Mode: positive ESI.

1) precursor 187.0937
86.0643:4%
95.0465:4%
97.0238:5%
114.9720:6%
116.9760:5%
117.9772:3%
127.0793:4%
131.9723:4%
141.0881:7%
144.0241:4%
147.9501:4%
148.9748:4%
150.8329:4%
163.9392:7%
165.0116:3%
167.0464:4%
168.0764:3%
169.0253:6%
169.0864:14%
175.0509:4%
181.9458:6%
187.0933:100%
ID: Mass differences fit CH2O2 to 141.0881. No confident formula. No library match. Retention 0.8 min.

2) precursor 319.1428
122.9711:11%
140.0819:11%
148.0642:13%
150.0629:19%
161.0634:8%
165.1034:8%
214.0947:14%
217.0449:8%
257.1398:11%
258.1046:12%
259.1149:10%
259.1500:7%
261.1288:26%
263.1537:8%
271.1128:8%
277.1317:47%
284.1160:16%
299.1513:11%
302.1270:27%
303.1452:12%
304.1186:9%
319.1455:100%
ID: Mass differences fit C2H2O to 277.1317. No confident formula. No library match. Retention 1.8 min.

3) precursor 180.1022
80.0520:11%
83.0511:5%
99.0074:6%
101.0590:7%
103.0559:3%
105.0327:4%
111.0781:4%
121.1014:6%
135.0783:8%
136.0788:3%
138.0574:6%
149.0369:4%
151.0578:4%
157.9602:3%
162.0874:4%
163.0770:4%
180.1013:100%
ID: Peaks explained: 121.1014 C9H13+, 105.0327 C7H5O+, 101.0590 C5H9O2+. Ion formula probably C10H14NO2+. Retention 2.2 min.

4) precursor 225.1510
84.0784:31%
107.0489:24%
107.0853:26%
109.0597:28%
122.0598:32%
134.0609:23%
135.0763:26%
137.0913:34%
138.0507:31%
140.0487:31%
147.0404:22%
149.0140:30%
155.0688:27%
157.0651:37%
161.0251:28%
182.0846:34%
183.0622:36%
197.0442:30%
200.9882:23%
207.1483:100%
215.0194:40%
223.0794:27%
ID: No confident formula. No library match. Retention 2.3 min.

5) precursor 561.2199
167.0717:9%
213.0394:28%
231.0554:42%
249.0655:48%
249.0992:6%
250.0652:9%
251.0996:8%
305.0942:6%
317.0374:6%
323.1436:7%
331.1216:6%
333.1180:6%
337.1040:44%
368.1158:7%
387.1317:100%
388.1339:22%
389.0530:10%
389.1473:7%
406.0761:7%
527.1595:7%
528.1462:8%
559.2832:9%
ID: Ranked ion formulas (unconfirmed): C29H34N2NaO8+, score 0.13. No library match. Retention 2.5 min.

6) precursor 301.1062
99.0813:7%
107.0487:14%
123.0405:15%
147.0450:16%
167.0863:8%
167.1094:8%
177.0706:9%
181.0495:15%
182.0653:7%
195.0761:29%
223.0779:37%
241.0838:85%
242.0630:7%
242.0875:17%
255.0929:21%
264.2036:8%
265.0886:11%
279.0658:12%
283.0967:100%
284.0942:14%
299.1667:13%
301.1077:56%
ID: Mass differences fit C2H4O2 to 241.0838. Peaks explained: 283.0967 C17H15O4+, 181.0495 C9H9O4+, 107.0487 C7H7O+. Ion formula probably C17H17O5+. Retention 2.8 min.

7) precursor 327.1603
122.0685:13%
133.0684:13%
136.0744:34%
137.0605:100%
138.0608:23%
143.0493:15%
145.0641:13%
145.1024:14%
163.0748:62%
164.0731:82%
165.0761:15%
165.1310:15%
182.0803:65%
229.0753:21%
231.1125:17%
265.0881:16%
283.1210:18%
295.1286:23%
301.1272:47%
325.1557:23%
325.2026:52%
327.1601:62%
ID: Composition C20H23O4+; not identified further. This scan alone may not settle the call. Some main peaks are unassigned, so the spectrum may be mixed. Retention 2.8 min.

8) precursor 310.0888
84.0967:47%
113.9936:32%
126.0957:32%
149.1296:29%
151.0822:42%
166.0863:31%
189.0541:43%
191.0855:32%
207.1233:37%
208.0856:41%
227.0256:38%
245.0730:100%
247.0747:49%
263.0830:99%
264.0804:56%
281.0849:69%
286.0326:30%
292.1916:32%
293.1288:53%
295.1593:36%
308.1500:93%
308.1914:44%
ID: Small ions: 166.0863 C9H12NO2+. No confident formula. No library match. Retention 2.9 min.

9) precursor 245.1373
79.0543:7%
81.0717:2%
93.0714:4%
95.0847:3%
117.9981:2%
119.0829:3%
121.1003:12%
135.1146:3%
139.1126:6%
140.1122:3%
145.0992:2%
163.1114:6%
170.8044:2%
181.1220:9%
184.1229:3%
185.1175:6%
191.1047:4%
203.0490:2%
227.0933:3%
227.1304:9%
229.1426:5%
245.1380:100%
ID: Mass differences fit 3 H2O to 191.1047, CH2O2 + H2O to 181.1220. Ion formula probably C12H21O5+. This scan alone may not settle the call. Retention 3.1 min.

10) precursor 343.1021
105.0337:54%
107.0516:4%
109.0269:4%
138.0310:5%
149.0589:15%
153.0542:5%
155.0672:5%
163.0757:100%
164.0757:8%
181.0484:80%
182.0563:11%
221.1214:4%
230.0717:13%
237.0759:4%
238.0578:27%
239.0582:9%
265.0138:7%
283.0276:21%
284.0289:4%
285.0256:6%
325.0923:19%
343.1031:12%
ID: Mass differences fit H2O to 325.0923, C6H10O5 to 181.0484. Tentatively COc1cc(C(=O)OCC2OC(O)C(O)C(O)C2O)cc(OC)c1O or a related isomer (C15H20O10, [M+H-H2O]+). This scan alone may not settle the call. Estimated probability 0.50. Retention 3.1 min.
Candidates, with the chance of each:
COc1cc(C(=O)OCC2OC(O)C(O)C(O)C2O)cc(OC)c1O as [M+H-H2O]+: 50%
Benzoic acid + 1O, 2MeO, O-Hex, COc1cc(C(=O)OC2OC(CO)C(O)C(O)C2O)cc(OC)c1O as [M+H-H2O]+: 8%
COc1cc2cc(OC)c1OC1OC(COC2=O)C(O)C(O)C1O as [M+H]+: 3%
other: 39%

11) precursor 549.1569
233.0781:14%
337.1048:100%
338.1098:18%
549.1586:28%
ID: Tentatively COc1cc(C(=O)OCC2OC(Oc3cc(OC)c(OC)c(OC)c3)C(O)C(O)C2O)cc(OC)c1O or a related isomer (C24H30O13, [M+Na]+). Likely class: Tannins. This ion alone may not settle the call. Estimated probability 0.52. Retention 3.2 min.

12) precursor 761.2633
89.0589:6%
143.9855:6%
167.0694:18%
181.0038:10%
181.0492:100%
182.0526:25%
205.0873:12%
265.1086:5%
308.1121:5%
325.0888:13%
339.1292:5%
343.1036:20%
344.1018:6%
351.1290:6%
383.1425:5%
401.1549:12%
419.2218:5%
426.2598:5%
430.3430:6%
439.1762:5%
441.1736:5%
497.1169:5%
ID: C37H45O17+; most likely C37H44O17 as [M+H]+. No structure assigned. This scan alone may not settle the call. Estimated probability 0.87. Retention 3.4 min.
Candidates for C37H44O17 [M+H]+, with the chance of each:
COc1cc(C(=O)OCC2OC(Oc3c(OC)cc(C4OCC5C(c6cc(OC)c(O)c(OC)c6)OCC45)cc3OC)C(O)C(O)C2O)cc(OC)c1O (in silico): 17%
other: 83%

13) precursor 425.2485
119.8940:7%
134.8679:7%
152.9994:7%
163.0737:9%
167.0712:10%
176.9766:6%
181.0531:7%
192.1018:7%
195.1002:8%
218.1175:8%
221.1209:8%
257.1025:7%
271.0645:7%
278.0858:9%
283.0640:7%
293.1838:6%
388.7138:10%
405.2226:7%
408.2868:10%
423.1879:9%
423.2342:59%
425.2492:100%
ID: No confident formula. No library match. Retention 3.7 min.

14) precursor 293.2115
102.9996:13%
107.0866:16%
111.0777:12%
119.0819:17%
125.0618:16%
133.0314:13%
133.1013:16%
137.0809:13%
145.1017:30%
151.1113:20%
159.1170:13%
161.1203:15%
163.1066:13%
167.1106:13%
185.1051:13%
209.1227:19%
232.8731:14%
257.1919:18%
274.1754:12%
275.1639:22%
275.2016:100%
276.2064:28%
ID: Mass differences fit H2O to 275.2016. Small ions: 159.1170 C12H15+, 151.1113 C10H15O+, 133.1013 C10H13+. No confident formula. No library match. Retention 3.8 min.

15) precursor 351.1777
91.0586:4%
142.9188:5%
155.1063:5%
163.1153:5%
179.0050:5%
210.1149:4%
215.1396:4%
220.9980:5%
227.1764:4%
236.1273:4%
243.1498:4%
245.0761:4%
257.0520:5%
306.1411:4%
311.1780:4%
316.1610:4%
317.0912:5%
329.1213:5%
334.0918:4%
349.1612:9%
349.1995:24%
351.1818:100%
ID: Small ions: 155.1063 C9H15O2+. No confident formula. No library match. Retention 4.1 min.

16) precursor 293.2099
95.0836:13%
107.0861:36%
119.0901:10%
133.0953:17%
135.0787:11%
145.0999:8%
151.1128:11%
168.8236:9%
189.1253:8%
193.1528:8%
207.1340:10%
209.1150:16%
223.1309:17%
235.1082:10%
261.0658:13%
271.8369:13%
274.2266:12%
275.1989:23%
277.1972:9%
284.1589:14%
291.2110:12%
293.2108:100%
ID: Mass differences fit H2O to 275.1989. Composition C18H29O3+; not identified further. This scan alone may not settle the call. Retention 4.3 min.

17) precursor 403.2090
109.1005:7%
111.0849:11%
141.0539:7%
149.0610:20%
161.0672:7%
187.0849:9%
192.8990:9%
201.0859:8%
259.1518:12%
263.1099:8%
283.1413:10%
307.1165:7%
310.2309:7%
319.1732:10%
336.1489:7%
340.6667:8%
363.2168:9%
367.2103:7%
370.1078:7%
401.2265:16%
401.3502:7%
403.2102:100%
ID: Fragment formulas: 367.2103 C20H31O6+, 363.2168 C21H31O5+, 259.1518 C11H24NaO5+. Ion formula probably C21H32NaO6+. Retention 4.4 min.

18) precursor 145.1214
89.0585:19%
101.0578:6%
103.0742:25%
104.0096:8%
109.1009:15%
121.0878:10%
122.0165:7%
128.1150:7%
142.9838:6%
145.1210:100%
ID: Mass differences fit 2 H2O to 109.1009, C3H6 to 103.0742, C4H8 to 89.0585. Ion formula probably C8H17O2+. This scan alone may not settle the call. Retention 4.5 min.

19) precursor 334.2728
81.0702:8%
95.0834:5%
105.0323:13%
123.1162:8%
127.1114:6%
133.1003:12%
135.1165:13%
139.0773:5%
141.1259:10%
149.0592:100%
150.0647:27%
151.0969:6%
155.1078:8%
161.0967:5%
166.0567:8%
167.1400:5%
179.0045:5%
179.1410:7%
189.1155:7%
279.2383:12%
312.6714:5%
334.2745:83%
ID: Ion formula probably C21H36NO2+. This scan alone may not settle the call. Estimated probability 0.89. Retention 4.6 min.

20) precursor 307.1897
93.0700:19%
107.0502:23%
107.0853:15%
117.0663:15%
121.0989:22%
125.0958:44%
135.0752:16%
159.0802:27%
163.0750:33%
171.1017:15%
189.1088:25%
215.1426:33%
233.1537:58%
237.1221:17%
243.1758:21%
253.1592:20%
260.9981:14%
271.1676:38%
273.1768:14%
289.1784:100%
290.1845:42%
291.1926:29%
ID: Mass differences fit H2O to 289.1784, 2 H2O to 271.1676. Ranked ion formulas (unconfirmed): C18H27O4+, score 0.91. Under C18H27O4+: fragment formulas: 289.1784 C18H25O3+, 271.1676 C18H23O2+, 233.1537 C15H21O2+, 125.0958 C8H13O+. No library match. Retention 4.7 min.

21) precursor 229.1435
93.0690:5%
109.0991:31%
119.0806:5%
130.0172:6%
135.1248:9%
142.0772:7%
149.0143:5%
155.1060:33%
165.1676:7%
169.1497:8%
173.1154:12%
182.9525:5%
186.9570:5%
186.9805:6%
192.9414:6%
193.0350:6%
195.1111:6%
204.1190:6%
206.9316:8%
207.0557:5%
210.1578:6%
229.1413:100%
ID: Small ions: 93.0690 C7H9+. No confident formula. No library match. Retention 4.8 min.

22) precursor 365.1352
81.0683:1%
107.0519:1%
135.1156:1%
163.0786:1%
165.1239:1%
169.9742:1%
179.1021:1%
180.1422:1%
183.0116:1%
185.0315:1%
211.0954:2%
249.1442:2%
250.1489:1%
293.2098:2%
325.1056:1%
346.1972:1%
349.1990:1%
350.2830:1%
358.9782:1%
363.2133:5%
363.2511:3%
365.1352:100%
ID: Ion formula probably C20H22NaO5+. This scan alone may not settle the call. Retention 5.2 min.

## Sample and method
Organism: Homo sapiens
Acquired on: maXis
Sample metadata: material: feces
Title: Danone fermentation study
Repository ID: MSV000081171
